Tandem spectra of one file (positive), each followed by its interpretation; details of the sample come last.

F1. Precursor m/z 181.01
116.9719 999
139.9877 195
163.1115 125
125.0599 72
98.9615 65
Unknown. RT 428 s.

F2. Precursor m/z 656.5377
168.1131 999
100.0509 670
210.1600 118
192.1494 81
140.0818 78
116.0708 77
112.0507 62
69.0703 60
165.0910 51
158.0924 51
By mass alone: 168.1131 C8H14N3O+, 158.0924 C6H12N3O2+, 140.0818 C6H10N3O+, 116.0708 C5H10NO2+, 112.0507 C4H6N3O+, 100.0509 C3H6N3O+, 69.0703 C5H9+. RT 452 s.

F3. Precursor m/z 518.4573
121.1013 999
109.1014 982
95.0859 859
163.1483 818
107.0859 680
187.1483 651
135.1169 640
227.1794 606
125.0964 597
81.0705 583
By mass alone: 163.1483 C12H19+, 125.0964 C8H13O+, 109.1014 C8H13+, 107.0859 C8H11+, 95.0859 C7H11+, 81.0705 C6H9+. RT 439 s.

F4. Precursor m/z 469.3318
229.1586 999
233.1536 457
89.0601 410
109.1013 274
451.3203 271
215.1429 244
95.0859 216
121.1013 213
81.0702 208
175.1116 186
By mass alone: 109.1013 C8H13+, 95.0859 C7H11+, 89.0601 C4H9O2+, 81.0702 C6H9+. Often a marker: 89.0601 (polyethylene glycol unit); isomers are possible. RT 409 s.

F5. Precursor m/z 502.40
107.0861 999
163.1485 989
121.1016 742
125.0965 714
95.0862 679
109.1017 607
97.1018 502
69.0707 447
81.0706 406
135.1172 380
By mass alone: 163.1485 C12H19+, 125.0965 C8H13O+, 109.1017 C8H13+, 107.0861 C8H11+. RT 465 s.

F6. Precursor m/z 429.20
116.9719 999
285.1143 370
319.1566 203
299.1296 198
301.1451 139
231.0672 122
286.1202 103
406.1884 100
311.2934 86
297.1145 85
Not annotated. RT 413 s.

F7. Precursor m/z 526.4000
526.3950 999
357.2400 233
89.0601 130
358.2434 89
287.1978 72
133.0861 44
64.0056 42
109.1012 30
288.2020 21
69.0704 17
By mass alone: 109.1012 C8H13+, 89.0601 C4H9O2+, 69.0704 C5H9+. Often a marker: 89.0601 (polyethylene glycol unit); isomers are possible. RT 478 s.

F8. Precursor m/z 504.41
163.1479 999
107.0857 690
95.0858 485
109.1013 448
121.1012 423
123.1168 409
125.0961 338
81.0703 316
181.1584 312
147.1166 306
By mass alone: 163.1479 C12H19+, 147.1166 C11H15+, 125.0961 C8H13O+, 123.1168 C9H15+, 109.1013 C8H13+, 107.0857 C8H11+, 95.0858 C7H11+, 81.0703 C6H9+. RT 478 s.

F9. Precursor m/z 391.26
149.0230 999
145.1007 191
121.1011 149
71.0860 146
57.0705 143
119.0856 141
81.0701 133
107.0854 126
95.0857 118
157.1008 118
By mass alone: 157.1008 C12H13+, 149.0230 C8H5O3+, 119.0856 C9H11+, 107.0854 C8H11+, 95.0857 C7H11+, 81.0701 C6H9+, 71.0860 C5H11+, 57.0705 C4H9+. Often a marker: 149.0230 (phthalate); isomers are possible. RT 355 s.

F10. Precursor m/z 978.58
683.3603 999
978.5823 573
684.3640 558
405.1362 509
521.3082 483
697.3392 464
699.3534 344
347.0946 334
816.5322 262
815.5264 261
Best ion formula, uncertain: C51H86NaO16+. What was isolated is the M+1 isotope of that ion. RT 468 s.

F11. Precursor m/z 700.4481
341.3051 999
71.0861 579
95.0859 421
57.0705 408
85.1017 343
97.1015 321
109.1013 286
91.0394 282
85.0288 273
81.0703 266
By mass alone: 109.1013 C8H13+, 97.1015 C7H13+, 95.0859 C7H11+, 91.0394 C3H7O3+, 85.1017 C6H13+, 85.0288 C4H5O2+, 81.0703 C6H9+, 71.0861 C5H11+. RT 405 s.

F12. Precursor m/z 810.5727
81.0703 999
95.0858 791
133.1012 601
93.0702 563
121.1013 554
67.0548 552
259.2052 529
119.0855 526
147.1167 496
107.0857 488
By mass alone: 147.1167 C11H15+, 119.0855 C9H11+, 107.0857 C8H11+, 95.0858 C7H11+, 93.0702 C7H9+, 81.0703 C6H9+, 67.0548 C5H7+. RT 492 s.

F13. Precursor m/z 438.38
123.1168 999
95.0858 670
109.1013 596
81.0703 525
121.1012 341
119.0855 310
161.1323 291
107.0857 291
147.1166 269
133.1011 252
By mass alone: 161.1323 C12H17+, 147.1166 C11H15+, 123.1168 C9H15+, 119.0855 C9H11+, 109.1013 C8H13+, 107.0857 C8H11+, 95.0858 C7H11+, 81.0703 C6H9+. RT 489 s.

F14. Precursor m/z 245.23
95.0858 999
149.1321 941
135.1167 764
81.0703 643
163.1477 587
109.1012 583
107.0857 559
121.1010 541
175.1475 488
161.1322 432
Not annotated. RT 390 s.

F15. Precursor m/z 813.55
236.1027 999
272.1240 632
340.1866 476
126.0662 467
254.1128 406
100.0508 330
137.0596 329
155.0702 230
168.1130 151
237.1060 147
By mass alone: 168.1130 C8H14N3O+, 155.0702 C8H11O3+, 126.0662 C5H8N3O+, 100.0508 C3H6N3O+. RT 412 s.

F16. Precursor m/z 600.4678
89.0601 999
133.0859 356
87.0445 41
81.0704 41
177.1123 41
By mass alone: 89.0601 C4H9O2+. Often a marker: 89.0601 (polyethylene glycol unit); isomers are possible. RT 398 s.

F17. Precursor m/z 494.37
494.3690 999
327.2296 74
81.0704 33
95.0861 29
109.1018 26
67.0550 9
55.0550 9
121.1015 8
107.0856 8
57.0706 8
By mass alone: 109.1018 C8H13+, 107.0856 C8H11+, 95.0861 C7H11+, 81.0704 C6H9+. RT 438 s.

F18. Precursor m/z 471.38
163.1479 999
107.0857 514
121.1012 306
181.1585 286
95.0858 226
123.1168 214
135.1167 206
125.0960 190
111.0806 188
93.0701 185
By mass alone: 163.1479 C12H19+, 125.0960 C8H13O+, 123.1168 C9H15+, 111.0806 C7H11O+, 107.0857 C8H11+, 95.0858 C7H11+, 93.0701 C7H9+. RT 437 s.

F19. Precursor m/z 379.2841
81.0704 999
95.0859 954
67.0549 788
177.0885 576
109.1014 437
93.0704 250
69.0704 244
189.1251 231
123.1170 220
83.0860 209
By mass alone: 123.1170 C9H15+, 109.1014 C8H13+, 95.0859 C7H11+, 93.0704 C7H9+, 83.0860 C6H11+, 81.0704 C6H9+, 69.0704 C5H9+. RT 450 s.

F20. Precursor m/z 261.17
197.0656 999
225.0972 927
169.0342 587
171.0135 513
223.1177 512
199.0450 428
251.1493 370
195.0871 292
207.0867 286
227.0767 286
Not annotated. RT 365 s.

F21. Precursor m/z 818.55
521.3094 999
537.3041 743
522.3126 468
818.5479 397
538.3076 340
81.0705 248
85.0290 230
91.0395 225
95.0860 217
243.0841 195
By mass alone: 95.0860 C7H11+, 91.0395 C3H7O3+, 85.0290 C4H5O2+, 81.0705 C6H9+. RT 503 s.

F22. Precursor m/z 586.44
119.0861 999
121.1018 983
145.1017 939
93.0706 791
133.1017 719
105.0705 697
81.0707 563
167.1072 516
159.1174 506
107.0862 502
By mass alone: 167.1072 C10H15O2+, 159.1174 C12H15+, 145.1017 C11H13+, 119.0861 C9H11+, 107.0862 C8H11+. RT 504 s.

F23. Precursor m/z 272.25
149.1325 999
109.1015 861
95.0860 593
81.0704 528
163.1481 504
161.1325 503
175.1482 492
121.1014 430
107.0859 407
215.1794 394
No confident match or formula. RT 452 s.

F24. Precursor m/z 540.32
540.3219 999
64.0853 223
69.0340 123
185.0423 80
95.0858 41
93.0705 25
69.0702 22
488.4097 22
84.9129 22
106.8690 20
By mass alone: 95.0858 C7H11+, 93.0705 C7H9+, 69.0702 C5H9+, 69.0340 C4H5O+. RT 373 s.

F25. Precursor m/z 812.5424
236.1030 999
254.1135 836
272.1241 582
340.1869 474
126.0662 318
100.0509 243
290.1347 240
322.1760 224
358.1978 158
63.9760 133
By mass alone: 126.0662 C5H8N3O+, 100.0509 C3H6N3O+. RT 416 s.

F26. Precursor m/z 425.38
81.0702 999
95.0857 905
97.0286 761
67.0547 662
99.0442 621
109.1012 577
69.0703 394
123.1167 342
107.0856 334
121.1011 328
By mass alone: 123.1167 C9H15+, 109.1012 C8H13+, 107.0856 C8H11+, 99.0442 C5H7O2+, 97.0286 C5H5O2+, 95.0857 C7H11+, 81.0702 C6H9+, 69.0703 C5H9+, 67.0547 C5H7+. RT 385 s.

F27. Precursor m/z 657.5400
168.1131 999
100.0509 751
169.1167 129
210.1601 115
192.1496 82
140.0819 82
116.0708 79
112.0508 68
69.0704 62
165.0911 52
By mass alone: 168.1131 C8H14N3O+, 140.0819 C6H10N3O+, 116.0708 C5H10NO2+, 112.0508 C4H6N3O+, 100.0509 C3H6N3O+, 69.0704 C5H9+. RT 452 s.

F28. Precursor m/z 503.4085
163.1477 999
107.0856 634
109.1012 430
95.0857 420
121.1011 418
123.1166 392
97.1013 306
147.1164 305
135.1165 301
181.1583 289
By mass alone: 123.1166 C9H15+, 109.1012 C8H13+, 107.0856 C8H11+, 97.1013 C7H13+, 95.0857 C7H11+. RT 477 s.

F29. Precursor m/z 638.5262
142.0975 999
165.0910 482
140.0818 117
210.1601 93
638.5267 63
By mass alone: 142.0975 C6H12N3O+, 140.0818 C6H10N3O+. RT 454 s.

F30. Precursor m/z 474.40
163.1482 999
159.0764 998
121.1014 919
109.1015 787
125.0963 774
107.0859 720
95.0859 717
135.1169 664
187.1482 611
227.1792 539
By mass alone: 163.1482 C12H19+, 159.0764 C6H11N2O3+, 125.0963 C8H13O+, 109.1015 C8H13+, 107.0859 C8H11+, 95.0859 C7H11+. RT 439 s.

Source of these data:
Organism or sample type: Euphorbiaceae
Instrument: Q-Exactive Plus
Study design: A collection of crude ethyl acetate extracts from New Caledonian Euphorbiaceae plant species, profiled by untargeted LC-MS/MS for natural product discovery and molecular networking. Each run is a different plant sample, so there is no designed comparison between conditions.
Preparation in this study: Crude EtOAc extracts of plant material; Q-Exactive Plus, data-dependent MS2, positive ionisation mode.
Setting: New Caledonia
Extract: ethyl acetate
Method: Q-Exactive Plus, ddMS2, positive mode
Material: plant crude extract
Data set: New Caledonian Euphorbiaceae part1
Repository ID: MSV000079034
